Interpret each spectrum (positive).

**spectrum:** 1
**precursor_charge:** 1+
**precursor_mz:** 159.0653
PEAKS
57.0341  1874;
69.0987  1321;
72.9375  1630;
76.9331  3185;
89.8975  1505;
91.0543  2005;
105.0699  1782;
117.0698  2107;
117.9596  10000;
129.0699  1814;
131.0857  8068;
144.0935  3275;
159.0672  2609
Best ion formula, uncertain: C7H11O4+. A better scan would help confirm this. Observed at 3.0 min.

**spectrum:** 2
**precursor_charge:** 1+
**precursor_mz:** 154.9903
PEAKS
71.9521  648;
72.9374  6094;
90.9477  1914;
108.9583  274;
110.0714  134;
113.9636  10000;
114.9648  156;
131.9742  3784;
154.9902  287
Reads as inorganic or metal-containing ion. Observed at 3.0 min.

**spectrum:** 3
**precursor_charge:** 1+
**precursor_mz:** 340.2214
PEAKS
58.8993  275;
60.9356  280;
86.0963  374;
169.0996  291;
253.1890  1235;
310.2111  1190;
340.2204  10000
Precursor loses CH2O to 310.2111. Low-mass fragments fit 86.0963 C5H12N+. Formula: undetermined. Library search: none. Observed at 3.1 min.

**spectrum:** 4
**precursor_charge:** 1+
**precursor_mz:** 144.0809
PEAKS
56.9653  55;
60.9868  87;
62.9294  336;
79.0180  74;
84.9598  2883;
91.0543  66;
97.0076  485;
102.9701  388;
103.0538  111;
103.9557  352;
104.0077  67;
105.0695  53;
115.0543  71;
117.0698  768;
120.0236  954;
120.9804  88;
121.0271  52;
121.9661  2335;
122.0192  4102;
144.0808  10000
The ion is C10H10N+. This ion alone may not settle the call. Observed at 3.1 min.

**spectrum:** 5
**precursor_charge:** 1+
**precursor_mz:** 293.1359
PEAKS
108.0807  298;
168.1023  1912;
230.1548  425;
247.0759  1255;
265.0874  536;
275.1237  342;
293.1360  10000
Low-mass fragments fit 168.1023 C9H14NO2+, 108.0807 C7H10N+. Formula: undetermined. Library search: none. Observed at 3.2 min.

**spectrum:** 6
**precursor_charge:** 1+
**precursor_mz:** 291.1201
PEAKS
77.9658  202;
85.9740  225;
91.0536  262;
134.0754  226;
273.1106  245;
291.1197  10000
Likely formula C14H20O5 ([M+Na]+, ion C14H20NaO5+). Observed at 3.2 min.

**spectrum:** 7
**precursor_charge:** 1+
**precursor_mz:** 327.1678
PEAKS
148.0729  3423 = C7H11NNaO+;
160.0759  1085 = C10H10NO+;
202.0837  10000 = C10H13NNaO2+;
327.1699  2747 = C17H24N2NaO3+ (precursor)
Likely formula C17H24N2O3 ([M+Na]+, ion C17H24N2NaO3+). Observed at 3.3 min.

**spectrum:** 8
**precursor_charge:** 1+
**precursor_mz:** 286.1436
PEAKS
107.0491  2832 = C7H7O+ hydroxybenzyl;
121.0646  10000 = C8H9O+ from *CCc1ccc(O)cc1;
138.0911  1646 = C8H12NO+ from *NCCc1ccc(O)cc1;
225.0908  2617 = C15H13O2+ (loss of C2H7NO);
286.1438  4978 = C17H20NO3+ (precursor)
Likely 3-(4-hydroxyphenyl)-N-[2-(4-hydroxyphenyl)ethyl]propanamide, O=C(CCc1ccc(O)cc1)NCCc1ccc(O)cc1 (C17H19NO3, [M+H]+). Class: Phenols. Observed at 3.3 min.
Ranked candidates for C17H19NO3 [M+H]+: 0.72 3-(4-hydroxyphenyl)-N-[2-(4-hydroxyphenyl)ethyl]propanamide, O=C(CCc1ccc(O)cc1)NCCc1ccc(O)cc1 | 0.28 other

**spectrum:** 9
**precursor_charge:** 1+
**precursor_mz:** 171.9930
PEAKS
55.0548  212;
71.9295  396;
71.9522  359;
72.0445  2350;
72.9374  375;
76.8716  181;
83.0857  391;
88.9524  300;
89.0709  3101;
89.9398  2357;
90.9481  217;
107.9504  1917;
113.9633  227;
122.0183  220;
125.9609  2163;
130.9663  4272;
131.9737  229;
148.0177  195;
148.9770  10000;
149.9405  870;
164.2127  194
Reads as inorganic or metal-containing ion. Observed at 3.3 min.

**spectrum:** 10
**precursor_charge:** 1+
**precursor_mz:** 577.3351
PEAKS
72.0813  2278 = C4H10N+;
107.9320  481;
120.0808  10000 = C8H10N+;
143.1183  3184 = C7H15N2O+;
163.0643  518;
171.1133  2385 = C8H15N2O2+;
177.1022  1195 = C10H13N2O+;
205.0984  799;
273.1621  654;
279.1711  1215 = C15H23N2O3+;
406.1715  593 = C18H24N5O6+
Likely formula C28H44N6O7 ([M+H]+, ion C28H45N6O7+). Observed at 3.4 min.

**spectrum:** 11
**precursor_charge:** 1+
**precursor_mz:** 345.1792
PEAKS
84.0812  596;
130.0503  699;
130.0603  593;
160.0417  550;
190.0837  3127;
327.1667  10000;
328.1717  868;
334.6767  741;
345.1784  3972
Low-mass fragments fit 130.0503 C5H8NO3+, 84.0812 C5H10N+. Formula: undetermined. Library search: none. Observed at 3.4 min.

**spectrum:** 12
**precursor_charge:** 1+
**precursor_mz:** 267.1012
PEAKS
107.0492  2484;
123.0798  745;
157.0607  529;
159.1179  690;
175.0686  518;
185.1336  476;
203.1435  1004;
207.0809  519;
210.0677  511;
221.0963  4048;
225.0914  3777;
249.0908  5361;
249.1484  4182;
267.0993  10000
Precursor loses H2O to 249.0908, C2H2O to 225.0914, CH2O2 to 221.0963. Low-mass fragments fit 107.0492 C7H7O+. Formula: undetermined. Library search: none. Observed at 3.4 min.

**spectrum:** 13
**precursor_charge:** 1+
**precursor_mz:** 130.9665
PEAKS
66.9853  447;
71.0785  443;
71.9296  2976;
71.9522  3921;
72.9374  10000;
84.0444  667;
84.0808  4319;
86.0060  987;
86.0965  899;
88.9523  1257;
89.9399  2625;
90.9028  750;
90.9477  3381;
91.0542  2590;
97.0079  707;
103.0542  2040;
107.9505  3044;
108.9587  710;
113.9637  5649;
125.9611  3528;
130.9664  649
Reads as inorganic or metal-containing ion. Observed at 3.4 min.

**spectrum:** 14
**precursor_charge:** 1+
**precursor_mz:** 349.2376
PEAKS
81.0701  1799 = C6H9+;
91.0543  461 = C7H7+;
93.0700  1445 = C7H9+;
95.0856  1525 = C7H11+;
105.0698  617 = C8H9+;
107.0856  1379 = C8H11+;
119.0856  596 = C9H11+;
121.1013  1086 = C9H13+;
123.0806  599 = C8H11O+;
131.0853  662 = C10H11+;
133.1013  1879 = C10H13+;
135.1170  1108 = C10H15+;
145.1011  1627 = C11H13+;
147.1170  1769 = C11H15+;
149.0961  518 = C10H13O+;
157.1010  503 = C12H13+;
159.1169  595 = C12H15+;
163.1115  511 = C11H15O+;
171.1171  515 = C13H15+;
173.1332  569 = C13H17+;
185.1330  420 = C14H17+;
230.1539  580;
267.2117  555 = C20H27+ (loss of CH6O4);
277.1951  493 = C21H25+ (loss of H8O4);
295.2051  1157 = C21H27O+ (loss of 3 H2O);
313.2168  1566 = C21H29O2+ (loss of 2 H2O);
331.2261  593 = C21H31O3+ (loss of H2O);
349.2391  10000 = C21H33O4+ (precursor)
[M+H]+ of C21H32O4; a weak lead is Alfadolone, CC12CC(=O)C3C(CCC4CC(O)CCC43C)C1CCC2C(=O)CO or something close to it. Observed at 3.5 min.
Ranked candidates for C21H32O4 [M+H]+: 0.33 Alfadolone, CC12CC(=O)C3C(CCC4CC(O)CCC43C)C1CCC2C(=O)CO | 0.09 CC(=O)C1CCC2C3CCC4CC(O)C(O)CC4(C)C3C(=O)CC12C | 0.07 CC(=O)C1(O)CCC2C3CCC4CC(O)CCC4(C)C3C(=O)CC21C | 0.07 CC12CC(=O)C3C(CCC4CC(O)CCC43C)C1CCC2CC(=O)O | 0.04 CC1(O)CCC2C(CCC3C2C(=O)CC2(C)C(C(=O)CO)CCC32)C1 | 0.40 other

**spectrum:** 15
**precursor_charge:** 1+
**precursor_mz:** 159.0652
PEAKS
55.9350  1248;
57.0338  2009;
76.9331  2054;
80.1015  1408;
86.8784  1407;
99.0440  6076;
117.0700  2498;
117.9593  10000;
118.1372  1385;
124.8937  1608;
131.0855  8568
Best ion formula, uncertain: C7H11O4+. A better scan would help confirm this. Observed at 3.5 min.

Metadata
Source: Rattus
Instrument: Q Exactive
Preparation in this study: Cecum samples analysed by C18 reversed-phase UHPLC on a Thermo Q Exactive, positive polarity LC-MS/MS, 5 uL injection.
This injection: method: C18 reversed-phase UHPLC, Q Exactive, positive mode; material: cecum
Data set: SEED - Rat Cecum
Tags: SEED, CMI, rat, cecum
